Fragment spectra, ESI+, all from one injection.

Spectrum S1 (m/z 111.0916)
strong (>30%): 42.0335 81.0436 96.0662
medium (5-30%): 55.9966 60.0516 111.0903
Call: The ion is C6H11N2+. Some main peaks are unassigned, so the spectrum may be mixed. It comes off at 684 s.

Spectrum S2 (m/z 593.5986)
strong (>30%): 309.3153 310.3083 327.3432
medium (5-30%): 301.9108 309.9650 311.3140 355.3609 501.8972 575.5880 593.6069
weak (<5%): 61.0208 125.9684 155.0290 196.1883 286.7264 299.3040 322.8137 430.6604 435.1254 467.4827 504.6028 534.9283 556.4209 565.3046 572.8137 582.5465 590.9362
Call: Likely formula C38H76N2O2 ([M+H]+, ion C38H77N2O2+). Likely class: Fatty Acyls. It comes off at 697 s.
Peak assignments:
  299.3040 C18H39N2O+
  309.3153 C21H41O+
  310.3083 C20H40NO+
  575.5880 C38H75N2O+ (loss of H2O)
Candidates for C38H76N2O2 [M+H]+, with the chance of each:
  CCCCCCCCCCCCCCCCCC(=O)NCCNC(=O)CCCCCCCCCCCCCCCCC 0.39
  CC(C)CCCCCCCCCCCCCCC(=O)NCCNC(=O)CCCCCCCCCCCCCCC(C)C 0.14
  other 0.47

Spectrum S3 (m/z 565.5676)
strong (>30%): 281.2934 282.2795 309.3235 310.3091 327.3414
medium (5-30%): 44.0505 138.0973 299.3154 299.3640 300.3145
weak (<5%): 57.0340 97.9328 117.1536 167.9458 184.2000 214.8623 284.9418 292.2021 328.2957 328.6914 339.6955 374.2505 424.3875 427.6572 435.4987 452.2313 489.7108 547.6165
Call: Likely formula C36H72N2O2 ([M+H]+, ion C36H73N2O2+). A better scan would help confirm this. It comes off at 701 s.
Peak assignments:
  57.0340 C3H5O+
  281.2934 C18H37N2+
  282.2795 C18H36NO+
  310.3091 C20H40NO+
Candidates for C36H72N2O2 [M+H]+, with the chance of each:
  N-[4-(hexadecanoylamino)butyl]hexadecanamide, CCCCCCCCCCCCCCCC(=O)NCCCCNC(=O)CCCCCCCCCCCCCCC 0.20
  N-[2-(hexadecanoylamino)ethyl]octadecanamide, CCCCCCCCCCCCCCCCCC(=O)NCCNC(=O)CCCCCCCCCCCCCCC 0.10
  other 0.70

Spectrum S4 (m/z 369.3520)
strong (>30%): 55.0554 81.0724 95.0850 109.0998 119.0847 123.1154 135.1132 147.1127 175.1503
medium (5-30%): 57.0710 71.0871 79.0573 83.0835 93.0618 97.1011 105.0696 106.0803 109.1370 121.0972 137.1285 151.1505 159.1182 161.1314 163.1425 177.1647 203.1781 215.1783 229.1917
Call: Small ions: 119.0847 C9H11+, 105.0696 C8H9+, 97.1011 C7H13+, 95.0850 C7H11+. It comes off at 703 s.

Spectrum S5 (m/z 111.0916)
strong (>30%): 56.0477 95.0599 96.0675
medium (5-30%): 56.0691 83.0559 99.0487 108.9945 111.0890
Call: Ion formula probably C6H11N2+. A better scan would help confirm this. It comes off at 704 s.
Peak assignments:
  95.0599 C5H7N2+ (loss of CH4)

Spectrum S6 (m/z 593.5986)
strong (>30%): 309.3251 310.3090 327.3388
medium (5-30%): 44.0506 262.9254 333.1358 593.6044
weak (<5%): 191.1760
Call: Tentatively CCCCCCCCCCCCCCCCCC(=O)NCCNC(=O)CCCCCCCCCCCCCCCCC or a related isomer (C38H76N2O2, [M+H]+). Likely class: Fatty Acyls. A better scan would help confirm this. It comes off at 707 s.
Peak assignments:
  191.1760 C9H23N2O2+
  309.3251 C20H41N2+
  310.3090 C20H40NO+
Candidates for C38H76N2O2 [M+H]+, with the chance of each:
  CCCCCCCCCCCCCCCCCC(=O)NCCNC(=O)CCCCCCCCCCCCCCCCC 0.61
  other 0.39

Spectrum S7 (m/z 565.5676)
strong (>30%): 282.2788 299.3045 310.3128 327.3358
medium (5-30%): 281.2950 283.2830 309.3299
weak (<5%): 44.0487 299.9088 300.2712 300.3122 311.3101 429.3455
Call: Likely formula C36H72N2O2 ([M+H]+, ion C36H73N2O2+). A better scan would help confirm this. It comes off at 710 s.
Peak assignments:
  44.0487 C2H6N+
  281.2950 C18H37N2+
  282.2788 C18H36NO+
  299.3045 C18H39N2O+
  327.3358 C20H43N2O+
Candidates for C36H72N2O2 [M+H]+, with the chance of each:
  N-[4-(hexadecanoylamino)butyl]hexadecanamide, CCCCCCCCCCCCCCCC(=O)NCCCCNC(=O)CCCCCCCCCCCCCCC 0.20
  N-[2-(hexadecanoylamino)ethyl]octadecanamide, CCCCCCCCCCCCCCCCCC(=O)NCCNC(=O)CCCCCCCCCCCCCCC 0.10
  other 0.70

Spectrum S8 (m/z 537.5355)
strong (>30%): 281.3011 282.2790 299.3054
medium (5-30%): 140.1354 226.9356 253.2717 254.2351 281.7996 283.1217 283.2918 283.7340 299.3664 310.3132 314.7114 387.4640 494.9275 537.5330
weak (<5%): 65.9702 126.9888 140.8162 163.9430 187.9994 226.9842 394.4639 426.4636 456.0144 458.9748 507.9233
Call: Tentatively N-[2-(hexadecanoylamino)ethyl]hexadecanamide, CCCCCCCCCCCCCCCC(=O)NCCNC(=O)CCCCCCCCCCCCCCC or a related isomer (C34H68N2O2, [M+H]+). A better scan would help confirm this. It comes off at 710 s.
Peak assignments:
  282.2790 C18H36NO+
  299.3054 C18H39N2O+
  426.4636 C28H60NO+ (loss of C6H9NO)
  537.5330 C34H69N2O2+ precursor
Candidates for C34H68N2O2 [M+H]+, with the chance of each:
  N-[2-(hexadecanoylamino)ethyl]hexadecanamide, CCCCCCCCCCCCCCCC(=O)NCCNC(=O)CCCCCCCCCCCCCCC 0.51
  CCCCCCCCCCCCCCCCCC(=O)NCCNC(=O)CCCCCCCCCCCCC (in silico) 0.04
  other 0.45

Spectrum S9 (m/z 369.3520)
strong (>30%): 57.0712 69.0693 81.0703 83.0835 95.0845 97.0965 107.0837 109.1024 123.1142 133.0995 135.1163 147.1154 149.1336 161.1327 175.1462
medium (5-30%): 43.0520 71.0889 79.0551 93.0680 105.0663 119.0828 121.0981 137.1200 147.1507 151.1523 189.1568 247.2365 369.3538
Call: Ion formula probably C27H45+. A better scan would help confirm this. Some main peaks are unassigned, so the spectrum may be mixed. It comes off at 712 s.

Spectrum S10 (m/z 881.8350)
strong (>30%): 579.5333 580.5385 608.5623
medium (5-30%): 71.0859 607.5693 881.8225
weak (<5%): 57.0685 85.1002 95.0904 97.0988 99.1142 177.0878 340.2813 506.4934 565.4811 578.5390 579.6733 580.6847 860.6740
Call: Ion formula probably C55H110NO6+. What was isolated is the M+1 isotope of that ion. It comes off at 712 s.

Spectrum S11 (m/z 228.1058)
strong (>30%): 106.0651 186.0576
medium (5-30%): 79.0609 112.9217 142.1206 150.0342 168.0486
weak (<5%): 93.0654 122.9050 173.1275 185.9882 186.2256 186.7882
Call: Ion formula probably C11H18NO2S+. A better scan would help confirm this. It comes off at 712 s.
Peak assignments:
  106.0651 C7H8N+ (loss of C4H10O2S)
  186.0576 C8H12NO2S+ (loss of C3H6)
Candidates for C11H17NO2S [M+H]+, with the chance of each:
  N-(2-propan-2-ylsulfonylethyl)aniline, CC(C)S(=O)(=O)CCNc1ccccc1 0.11
  other 0.89

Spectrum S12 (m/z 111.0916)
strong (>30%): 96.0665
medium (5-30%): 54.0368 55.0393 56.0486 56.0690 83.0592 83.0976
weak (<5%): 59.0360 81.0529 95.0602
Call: The ion is C6H11N2+. Some main peaks are unassigned, so the spectrum may be mixed. It comes off at 718 s.

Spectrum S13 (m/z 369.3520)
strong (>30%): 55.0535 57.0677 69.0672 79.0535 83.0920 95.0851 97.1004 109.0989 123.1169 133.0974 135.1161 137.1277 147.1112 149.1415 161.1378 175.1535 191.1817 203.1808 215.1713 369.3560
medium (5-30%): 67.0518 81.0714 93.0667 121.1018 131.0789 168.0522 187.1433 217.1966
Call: Small ions: 135.1161 C10H15+, 123.1169 C9H15+, 121.1018 C9H13+, 97.1004 C7H13+, 95.0851 C7H11+, 79.0535 C6H7+, 55.0535 C4H7+. It comes off at 721 s.

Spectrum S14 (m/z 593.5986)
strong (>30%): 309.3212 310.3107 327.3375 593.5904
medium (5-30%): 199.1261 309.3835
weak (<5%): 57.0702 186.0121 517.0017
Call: Tentatively CCCCCCCCCCCCCCCCCC(=O)NCCNC(=O)CCCCCCCCCCCCCCCCC or a related isomer (C38H76N2O2, [M+H]+). A better scan would help confirm this. It comes off at 726 s.
Peak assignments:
  310.3107 C20H40NO+
  327.3375 C20H43N2O+
  593.5904 C38H77N2O2+ precursor
Candidates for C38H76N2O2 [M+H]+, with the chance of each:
  CCCCCCCCCCCCCCCCCC(=O)NCCNC(=O)CCCCCCCCCCCCCCCCC 0.61
  other 0.39

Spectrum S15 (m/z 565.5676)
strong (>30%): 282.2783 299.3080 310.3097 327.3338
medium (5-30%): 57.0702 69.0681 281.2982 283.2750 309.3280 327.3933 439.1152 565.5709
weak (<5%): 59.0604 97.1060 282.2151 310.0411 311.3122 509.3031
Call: Ion formula probably C36H73N2O2+. The call may need more than this one scan. It comes off at 727 s.
Peak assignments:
  57.0702 C4H9+
  59.0604 C2H7N2+
  282.2783 C18H36NO+
  283.2750 C17H35N2O+
  310.3097 C20H40NO+
  565.5709 C36H73N2O2+ precursor
Candidates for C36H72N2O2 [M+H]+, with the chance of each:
  N-[2-(hexadecanoylamino)ethyl]octadecanamide, CCCCCCCCCCCCCCCCCC(=O)NCCNC(=O)CCCCCCCCCCCCCCC 0.11
  CCCCCCCCCCCCCCCC(=O)NCCN(CC)C(=O)CCCCCCCCCCCCCCC (in silico) 0.05
  other 0.84

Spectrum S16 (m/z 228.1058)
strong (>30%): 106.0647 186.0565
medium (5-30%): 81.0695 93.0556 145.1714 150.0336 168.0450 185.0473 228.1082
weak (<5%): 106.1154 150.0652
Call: Ion formula probably C11H18NO2S+. The call may need more than this one scan. It comes off at 729 s.

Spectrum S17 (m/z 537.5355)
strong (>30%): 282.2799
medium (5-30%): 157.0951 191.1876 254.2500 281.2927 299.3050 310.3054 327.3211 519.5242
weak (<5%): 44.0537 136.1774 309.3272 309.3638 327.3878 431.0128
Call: Ion formula probably C34H69N2O2+. A better scan would help confirm this. It comes off at 732 s.
Peak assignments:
  281.2927 C18H37N2+
  282.2799 C18H36NO+
  299.3050 C18H39N2O+
  519.5242 C34H67N2O+ (loss of H2O)
Candidates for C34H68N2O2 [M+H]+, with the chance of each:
  N-[2-(hexadecanoylamino)ethyl]hexadecanamide, CCCCCCCCCCCCCCCC(=O)NCCNC(=O)CCCCCCCCCCCCCCC 0.24
  other 0.76

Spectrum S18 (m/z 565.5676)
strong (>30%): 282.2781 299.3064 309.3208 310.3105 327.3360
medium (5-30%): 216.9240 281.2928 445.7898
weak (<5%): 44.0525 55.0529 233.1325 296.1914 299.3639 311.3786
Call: [M+H]+ of C36H72N2O2; probably N-[2-(hexadecanoylamino)ethyl]octadecanamide, CCCCCCCCCCCCCCCCCC(=O)NCCNC(=O)CCCCCCCCCCCCCCC or a near isomer. It comes off at 735 s.
Peak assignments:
  281.2928 C18H37N2+
  282.2781 C18H36NO+
  299.3064 C18H39N2O+
  310.3105 C20H40NO+
  327.3360 C20H43N2O+
Candidates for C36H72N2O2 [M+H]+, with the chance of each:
  N-[2-(hexadecanoylamino)ethyl]octadecanamide, CCCCCCCCCCCCCCCCCC(=O)NCCNC(=O)CCCCCCCCCCCCCCC 0.72
  other 0.28

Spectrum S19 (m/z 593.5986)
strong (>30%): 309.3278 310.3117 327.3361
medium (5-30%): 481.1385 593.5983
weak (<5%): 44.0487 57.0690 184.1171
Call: Tentatively CCCCCCCCCCCCCCCCCC(=O)NCCNC(=O)CCCCCCCCCCCCCCCCC or a related isomer (C38H76N2O2, [M+H]+). It comes off at 735 s.
Peak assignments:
  44.0487 C2H6N+
  309.3278 C20H41N2+
  310.3117 C20H40NO+
  327.3361 C20H43N2O+
  593.5983 C38H77N2O2+ precursor
Candidates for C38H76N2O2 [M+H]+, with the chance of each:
  CCCCCCCCCCCCCCCCCC(=O)NCCNC(=O)CCCCCCCCCCCCCCCCC 0.43
  other 0.57

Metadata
Sample origin: Canis lupus familiaris
Study design: Primary metabolites were profiled in dog gastrointestinal tract contents from four sites: duodenum, ileum, colon and rectum. Samples came from six dogs euthanized for unrelated reasons.
Run details: method: LC-QTOF CSH column, positive mode, MS/MS; material: colon contents (pooled)
Project: Metabolomics Workbench ST000328 - GNPS - Primary metabolites at different points along dog gastrointestinal tract (CSH chromatography)
